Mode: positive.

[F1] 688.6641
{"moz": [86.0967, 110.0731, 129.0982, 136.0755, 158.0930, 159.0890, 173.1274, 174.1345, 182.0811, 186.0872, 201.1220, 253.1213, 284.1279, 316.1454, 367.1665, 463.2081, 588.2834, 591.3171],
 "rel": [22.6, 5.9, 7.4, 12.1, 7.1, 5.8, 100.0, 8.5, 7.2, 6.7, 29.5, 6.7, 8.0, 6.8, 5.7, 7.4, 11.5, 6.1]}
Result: Fragments with one fitting formula: 136.0755 C8H10NO+, 86.0967 C5H12N+. Eluted at 3.6 min.

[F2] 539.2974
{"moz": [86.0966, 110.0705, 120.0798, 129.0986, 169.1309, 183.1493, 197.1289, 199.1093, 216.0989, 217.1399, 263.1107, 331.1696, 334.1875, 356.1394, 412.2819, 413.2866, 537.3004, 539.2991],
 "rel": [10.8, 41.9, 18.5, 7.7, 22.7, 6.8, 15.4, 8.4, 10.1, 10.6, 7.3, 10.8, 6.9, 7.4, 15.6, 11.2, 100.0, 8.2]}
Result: Fragments with one fitting formula: 120.0798 C8H10N+, 110.0705 C5H8N3+, 86.0966 C5H12N+. Eluted at 3.6 min.

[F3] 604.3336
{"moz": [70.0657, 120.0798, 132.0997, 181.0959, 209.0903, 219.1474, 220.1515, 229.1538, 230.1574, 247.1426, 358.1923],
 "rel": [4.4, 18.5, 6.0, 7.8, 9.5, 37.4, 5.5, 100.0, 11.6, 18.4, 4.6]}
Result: Ion C30H46N5O8+, likely [M+H]+ of C30H45N5O8; structure open. Likely class: Polypeptides. (p = 0.86). Eluted at 3.6 min.
Assigned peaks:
- 358.1923 C11H28N5O8+
- 247.1426 C14H19N2O2+
- 229.1538 C11H21N2O3+
- 219.1474 C13H19N2O+
- 209.0903 C10H13N2O3+
- 181.0959 C9H13N2O2+
- 120.0798 C8H10N+

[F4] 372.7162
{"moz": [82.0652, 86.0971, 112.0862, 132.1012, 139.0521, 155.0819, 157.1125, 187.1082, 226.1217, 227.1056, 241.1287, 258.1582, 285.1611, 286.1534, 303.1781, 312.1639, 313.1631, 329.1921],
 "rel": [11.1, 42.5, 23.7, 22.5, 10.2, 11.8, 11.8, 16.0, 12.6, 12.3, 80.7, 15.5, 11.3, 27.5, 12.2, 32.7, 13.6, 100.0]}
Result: Fragments with one fitting formula: 132.1012 C6H14NO2+, 82.0652 C5H8N+. Eluted at 3.3 min.

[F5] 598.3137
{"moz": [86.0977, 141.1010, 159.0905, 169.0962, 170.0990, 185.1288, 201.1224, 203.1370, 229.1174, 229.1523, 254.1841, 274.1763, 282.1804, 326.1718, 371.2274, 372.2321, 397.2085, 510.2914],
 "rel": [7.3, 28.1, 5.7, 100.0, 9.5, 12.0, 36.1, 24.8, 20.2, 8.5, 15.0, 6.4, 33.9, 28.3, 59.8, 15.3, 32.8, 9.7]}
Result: Fragments with one fitting formula: 169.0962 C8H13N2O2+, 159.0905 C10H11N2+. Eluted at 3.3 min.

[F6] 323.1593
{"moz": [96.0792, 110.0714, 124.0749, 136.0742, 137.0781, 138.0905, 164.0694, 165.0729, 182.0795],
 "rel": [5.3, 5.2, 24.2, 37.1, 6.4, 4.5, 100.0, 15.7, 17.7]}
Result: Best ion formula, uncertain: C16H23N2O5+. (p = 0.51). Eluted at 3.2 min.
Assigned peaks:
- 182.0795 C9H12NO3+
- 164.0694 C9H10NO2+
- 138.0905 C8H12NO+
- 136.0742 C8H10NO+
- 124.0749 C7H10NO+
- 96.0792 C6H10N+

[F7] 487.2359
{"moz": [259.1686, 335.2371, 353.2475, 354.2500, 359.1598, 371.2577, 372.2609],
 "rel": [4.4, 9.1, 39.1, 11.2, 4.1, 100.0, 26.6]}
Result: Ion C24H39O8S+, likely [M+H]+ of C24H38O8S; structure open. Likely class: Steroids and steroid derivatives. (p = 0.71). Eluted at 4.4 min.
Ranked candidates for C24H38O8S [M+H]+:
- CC(CCC(=O)O)C1CCC2C3C(OS(=O)(=O)O)CC4CC(=O)CCC4(C)C3CC(O)C12C, p=0.34
- CC(CCC(=O)O)C1CCC2C3C(O)C=C4CC(OS(=O)(=O)O)CCC4(C)C3CC(O)C12C (in silico), p=0.03
- not listed, p=0.63
Assigned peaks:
- 371.2577 C21H39O3S+
- 353.2475 C21H37O2S+
- 335.2371 C21H35OS+
- 259.1686 C17H23O2+

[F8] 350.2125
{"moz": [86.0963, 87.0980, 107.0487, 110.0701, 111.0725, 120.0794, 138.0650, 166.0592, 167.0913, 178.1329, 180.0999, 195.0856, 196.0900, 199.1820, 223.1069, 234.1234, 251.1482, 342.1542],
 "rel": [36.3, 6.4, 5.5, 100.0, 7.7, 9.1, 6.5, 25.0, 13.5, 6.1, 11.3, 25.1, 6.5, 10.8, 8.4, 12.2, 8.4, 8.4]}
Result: Fragments with one fitting formula: 138.0650 C6H8N3O+, 120.0794 C8H10N+, 110.0701 C5H8N3+, 107.0487 C7H7O+, 86.0963 C5H12N+. Eluted at 3.5 min.

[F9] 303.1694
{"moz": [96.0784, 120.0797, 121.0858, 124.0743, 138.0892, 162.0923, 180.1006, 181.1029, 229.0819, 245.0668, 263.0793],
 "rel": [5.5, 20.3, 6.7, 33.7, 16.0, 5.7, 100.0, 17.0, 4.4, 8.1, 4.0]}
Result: Best ion formula, uncertain: C17H23N2O3+. (p = 0.53). Eluted at 3.5 min.
Assigned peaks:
- 180.1006 C10H14NO2+
- 124.0743 C7H10NO+
- 120.0797 C8H10N+

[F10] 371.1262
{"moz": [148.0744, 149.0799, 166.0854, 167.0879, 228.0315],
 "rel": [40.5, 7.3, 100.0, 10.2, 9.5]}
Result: Candidate ion formulas, none certain: C16H23N2O6S+ 0.53. Top candidate: [M+H]+ of C16H22N2O6S. Under C16H23N2O6S+: fragments: 228.0315 C9H10NO4S+, 166.0854 C9H12NO2+, 148.0744 C9H10NO+. Eluted at 3.4 min.

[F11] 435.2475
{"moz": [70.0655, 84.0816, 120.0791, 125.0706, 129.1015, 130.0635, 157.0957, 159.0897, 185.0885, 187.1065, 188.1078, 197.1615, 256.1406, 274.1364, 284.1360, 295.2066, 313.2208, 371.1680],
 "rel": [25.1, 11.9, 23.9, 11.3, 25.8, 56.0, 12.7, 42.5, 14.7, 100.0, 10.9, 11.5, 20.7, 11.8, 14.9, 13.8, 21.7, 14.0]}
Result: Fragments with one fitting formula: 130.0635 C9H8N+, 129.1015 C6H13N2O+, 125.0706 C6H9N2O+, 70.0655 C4H8N+. Eluted at 3.4 min.

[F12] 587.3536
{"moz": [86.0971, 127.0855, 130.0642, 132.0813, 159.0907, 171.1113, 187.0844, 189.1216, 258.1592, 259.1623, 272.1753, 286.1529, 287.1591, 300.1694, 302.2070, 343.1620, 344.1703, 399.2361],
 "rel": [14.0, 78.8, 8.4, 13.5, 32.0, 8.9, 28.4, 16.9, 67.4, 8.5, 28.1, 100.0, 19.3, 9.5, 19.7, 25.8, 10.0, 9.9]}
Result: Fragments with one fitting formula: 159.0907 C10H11N2+, 130.0642 C9H8N+. Eluted at 4.0 min.

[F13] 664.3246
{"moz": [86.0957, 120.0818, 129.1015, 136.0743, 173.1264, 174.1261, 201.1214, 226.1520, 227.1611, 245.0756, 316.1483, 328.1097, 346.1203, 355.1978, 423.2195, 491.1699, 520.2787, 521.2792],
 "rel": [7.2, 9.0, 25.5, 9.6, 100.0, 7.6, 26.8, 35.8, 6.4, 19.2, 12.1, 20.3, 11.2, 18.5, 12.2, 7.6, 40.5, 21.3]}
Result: Fragments with one fitting formula: 174.1261 C12H16N+, 129.1015 C6H13N2O+, 86.0957 C5H12N+. Eluted at 3.4 min.

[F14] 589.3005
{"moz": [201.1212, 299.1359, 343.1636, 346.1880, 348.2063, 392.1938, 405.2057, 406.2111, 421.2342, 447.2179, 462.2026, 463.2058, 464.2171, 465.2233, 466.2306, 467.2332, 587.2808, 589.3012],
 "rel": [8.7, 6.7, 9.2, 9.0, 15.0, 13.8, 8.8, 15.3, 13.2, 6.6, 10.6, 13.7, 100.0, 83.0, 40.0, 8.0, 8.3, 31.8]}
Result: Ion C33H41N4O6+, likely [M+H]+ of C33H40N4O6; structure open. Likely class: Tetrapyrroles and derivatives. (p = 0.85). Eluted at 4.6 min.
Ranked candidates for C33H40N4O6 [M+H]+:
- CC=C1C(=CC2=NC(=Cc3[nH]c(CC4NC(=O)C(CC)=C4C)c(C)c3CCC(=O)O)C(CCC(=O)O)=C2C)NC(=O)C1C (in silico), p=0.13
- not listed, p=0.87
Assigned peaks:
- 589.3012 C33H41N4O6+ precursor
- 466.2306 C26H32N3O5+
- 465.2233 C28H33O6+
- 463.2058 C26H29N3O5+•
- 462.2026 C31H28NO3+
- 406.2111 C24H28N3O3+
- 392.1938 C23H26N3O3+
- 346.1880 C22H24N3O+
- 343.1636 C19H23N2O4+
- 299.1359 C17H19N2O3+
- 201.1212 C9H17N2O3+

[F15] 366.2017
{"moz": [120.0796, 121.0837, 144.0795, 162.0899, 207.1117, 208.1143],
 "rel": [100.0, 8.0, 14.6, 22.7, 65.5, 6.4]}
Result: Ion C18H28N3O5+, likely [M+H]+ of C18H27N3O5; structure open. Likely class: Polypeptides. (p = 1.00). Eluted at 3.3 min.
Ranked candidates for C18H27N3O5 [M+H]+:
- Ser-Phe-Leu, CC(C)CC(NC(=O)C(Cc1ccccc1)NC(=O)C(N)CO)C(=O)O, p=0.23
- Ser-Phe-Ile, CCC(C)C(NC(=O)C(Cc1ccccc1)NC(=O)C(N)CO)C(=O)O, p=0.15
- not listed, p=0.62
Assigned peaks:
- 207.1117 C11H15N2O2+
- 162.0899 C10H12NO+
- 144.0795 C10H10N+
- 120.0796 C8H10N+

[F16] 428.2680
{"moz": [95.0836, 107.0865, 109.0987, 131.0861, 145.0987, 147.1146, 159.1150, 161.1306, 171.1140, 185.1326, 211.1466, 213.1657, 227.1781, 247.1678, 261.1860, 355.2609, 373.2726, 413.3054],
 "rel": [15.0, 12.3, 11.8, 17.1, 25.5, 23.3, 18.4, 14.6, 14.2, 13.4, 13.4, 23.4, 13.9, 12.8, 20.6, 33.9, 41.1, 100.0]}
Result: Fragments with one fitting formula: 161.1306 C12H17+, 159.1150 C12H15+. Eluted at 4.7 min.

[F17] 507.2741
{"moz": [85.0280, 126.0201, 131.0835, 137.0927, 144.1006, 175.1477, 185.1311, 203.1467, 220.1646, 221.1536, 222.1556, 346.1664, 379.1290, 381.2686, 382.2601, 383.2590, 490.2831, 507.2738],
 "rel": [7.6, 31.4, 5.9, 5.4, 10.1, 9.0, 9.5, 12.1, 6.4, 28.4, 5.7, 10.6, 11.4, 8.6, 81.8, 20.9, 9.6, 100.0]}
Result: Fragments with one fitting formula: 85.0280 C4H5O2+. Eluted at 4.0 min.

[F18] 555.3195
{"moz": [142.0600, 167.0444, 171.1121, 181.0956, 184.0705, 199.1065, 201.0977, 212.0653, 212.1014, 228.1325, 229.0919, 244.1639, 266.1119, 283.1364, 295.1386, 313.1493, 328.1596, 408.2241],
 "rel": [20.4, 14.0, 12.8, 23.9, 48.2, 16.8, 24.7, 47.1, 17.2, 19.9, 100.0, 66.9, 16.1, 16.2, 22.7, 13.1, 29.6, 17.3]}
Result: Fragments with one fitting formula: 142.0600 C5H8N3O2+. Eluted at 3.1 min.

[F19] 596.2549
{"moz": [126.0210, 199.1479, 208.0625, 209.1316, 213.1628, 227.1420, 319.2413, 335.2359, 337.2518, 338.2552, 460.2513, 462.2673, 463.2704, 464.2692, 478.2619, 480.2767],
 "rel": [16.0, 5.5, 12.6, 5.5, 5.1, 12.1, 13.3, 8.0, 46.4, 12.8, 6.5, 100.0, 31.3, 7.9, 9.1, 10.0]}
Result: Tentatively 3-Sulfocholyltaurine, CC(CCC(=O)NCCS(=O)(=O)O)C1CCC2C3C(O)CC4CC(OS(=O)(=O)O)CCC4(C)C3CC(O)C12C or a related isomer (C26H45NO10S2, [M+H]+). Likely class: Steroids and steroid derivatives. (p = 0.52). Eluted at 3.8 min.
Ranked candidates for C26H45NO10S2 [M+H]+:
- 3-Sulfocholyltaurine, CC(CCC(=O)NCCS(=O)(=O)O)C1CCC2C3C(O)CC4CC(OS(=O)(=O)O)CCC4(C)C3CC(O)C12C, p=0.40
- CC(CCC(=O)NCCS(=O)(=O)O)C1CCC2C3C(OS(=O)(=O)O)CC4CC(O)CCC4(C)C3CC(O)C12C, p=0.13
- CC(CCC(=O)NCCS(=O)(=O)O)C1CCC2C3C(OS(=O)(=O)O)C(O)C4CC(O)CCC4(C)C3CCC12C, p=0.06
- not listed, p=0.41
Assigned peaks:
- 337.2518 C24H33O+
- 335.2359 C24H31O+
- 319.2413 C24H31+
- 227.1420 C16H19O+
- 213.1628 C16H21+
- 209.1316 C16H17+
- 208.0625 C7H14NO4S+
- 199.1479 C15H19+
- 126.0210 C2H8NO3S+

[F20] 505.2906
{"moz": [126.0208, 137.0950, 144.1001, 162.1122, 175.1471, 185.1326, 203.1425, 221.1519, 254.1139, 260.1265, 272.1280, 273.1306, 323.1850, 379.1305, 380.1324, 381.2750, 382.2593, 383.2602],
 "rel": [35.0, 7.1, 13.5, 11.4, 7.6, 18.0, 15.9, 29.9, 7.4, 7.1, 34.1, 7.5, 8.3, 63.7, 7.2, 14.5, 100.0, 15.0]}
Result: Fragments with one fitting formula: 162.1122 C7H16NO3+. Eluted at 3.9 min.

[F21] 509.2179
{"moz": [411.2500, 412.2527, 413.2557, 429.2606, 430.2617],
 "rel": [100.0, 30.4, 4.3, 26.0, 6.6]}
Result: Best ion formula, uncertain: C24H38NaO8S+. This ion alone may not settle the call. (p = 0.74). Eluted at 4.4 min.
Assigned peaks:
- 429.2606 C24H38NaO5+ loss of SO3
- 411.2500 C24H36NaO4+ loss of H2O4S

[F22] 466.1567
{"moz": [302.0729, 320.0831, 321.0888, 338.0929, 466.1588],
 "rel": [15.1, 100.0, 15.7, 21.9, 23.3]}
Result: Not annotated. Eluted at 4.4 min.

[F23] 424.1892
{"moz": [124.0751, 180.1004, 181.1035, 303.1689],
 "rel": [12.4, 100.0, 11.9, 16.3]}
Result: Candidate ion formulas, none certain: C20H30N3O5S+ 0.34. Fragments with one fitting formula: 124.0751 C7H10NO+. Eluted at 3.5 min.

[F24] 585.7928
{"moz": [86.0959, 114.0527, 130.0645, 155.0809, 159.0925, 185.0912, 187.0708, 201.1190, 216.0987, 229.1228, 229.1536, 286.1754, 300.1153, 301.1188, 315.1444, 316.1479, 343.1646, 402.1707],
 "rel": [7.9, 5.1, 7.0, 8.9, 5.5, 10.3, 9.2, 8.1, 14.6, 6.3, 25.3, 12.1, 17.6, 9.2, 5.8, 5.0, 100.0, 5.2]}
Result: Fragments with one fitting formula: 130.0645 C9H8N+, 86.0959 C5H12N+. Eluted at 4.2 min.

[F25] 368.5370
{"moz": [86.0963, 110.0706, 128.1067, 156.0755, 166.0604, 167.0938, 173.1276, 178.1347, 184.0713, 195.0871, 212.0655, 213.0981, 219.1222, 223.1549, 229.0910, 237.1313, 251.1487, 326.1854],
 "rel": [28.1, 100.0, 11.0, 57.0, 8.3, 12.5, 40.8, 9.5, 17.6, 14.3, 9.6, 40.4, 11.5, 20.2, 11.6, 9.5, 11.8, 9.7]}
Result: Fragments with one fitting formula: 156.0755 C6H10N3O2+, 128.1067 C7H14NO+, 86.0963 C5H12N+. Eluted at 3.1 min.

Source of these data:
Organism or sample type: Mus musculus
Acquired on: impact
Study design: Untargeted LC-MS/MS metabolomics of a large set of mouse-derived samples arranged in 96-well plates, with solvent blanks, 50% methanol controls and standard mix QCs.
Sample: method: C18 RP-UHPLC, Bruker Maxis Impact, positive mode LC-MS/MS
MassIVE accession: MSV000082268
